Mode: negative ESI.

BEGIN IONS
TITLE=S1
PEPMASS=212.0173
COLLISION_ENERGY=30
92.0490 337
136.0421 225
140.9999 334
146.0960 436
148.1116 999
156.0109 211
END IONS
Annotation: Unknown. The spectrum may be mixed. tR 5.8 min.

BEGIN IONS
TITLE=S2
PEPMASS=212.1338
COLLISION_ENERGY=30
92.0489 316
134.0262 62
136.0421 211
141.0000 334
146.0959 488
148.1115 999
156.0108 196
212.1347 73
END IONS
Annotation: Not annotated. The spectrum may be mixed. tR 5.8 min.

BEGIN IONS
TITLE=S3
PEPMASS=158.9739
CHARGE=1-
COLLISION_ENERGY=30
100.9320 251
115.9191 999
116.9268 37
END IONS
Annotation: Likely inorganic or metal-containing ion. tR 5.9 min.

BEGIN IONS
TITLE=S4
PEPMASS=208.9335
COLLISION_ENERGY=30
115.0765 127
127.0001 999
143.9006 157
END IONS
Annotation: Likely inorganic or metal-containing ion. A better scan would help confirm this. tR 5.9 min.

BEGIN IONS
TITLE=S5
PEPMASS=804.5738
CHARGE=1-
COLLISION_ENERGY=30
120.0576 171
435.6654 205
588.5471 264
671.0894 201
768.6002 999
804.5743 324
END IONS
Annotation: Best ion formula, uncertain: C43H83NO10P-. Some main peaks are unassigned, so the spectrum may be mixed. tR 5.9 min.

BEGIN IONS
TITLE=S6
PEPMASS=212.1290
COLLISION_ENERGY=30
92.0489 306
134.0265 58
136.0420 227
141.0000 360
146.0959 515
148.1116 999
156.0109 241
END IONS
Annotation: Losses from the precursor: CH2O2 + H2O to 148.1116. The spectrum may be mixed. tR 5.9 min.

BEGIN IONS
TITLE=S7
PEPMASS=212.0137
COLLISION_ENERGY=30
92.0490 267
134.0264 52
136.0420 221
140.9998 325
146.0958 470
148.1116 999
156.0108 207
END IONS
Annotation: Unknown. The spectrum may be mixed. tR 5.9 min.

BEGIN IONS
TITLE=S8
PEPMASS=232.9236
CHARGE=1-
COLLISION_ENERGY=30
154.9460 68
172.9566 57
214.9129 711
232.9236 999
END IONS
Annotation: Likely inorganic or metal-containing ion. tR 5.9 min.

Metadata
Species: Homo sapiens
Mass spectrometer: Thermo Q Exactive Plus Orbitrap
Study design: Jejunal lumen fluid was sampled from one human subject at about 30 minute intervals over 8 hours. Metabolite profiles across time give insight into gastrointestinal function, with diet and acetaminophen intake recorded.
Method: CSH, negative mode
Material: jejunum lumen supernatant
Time: time point 13
Run details: factor: Time point 13
Project: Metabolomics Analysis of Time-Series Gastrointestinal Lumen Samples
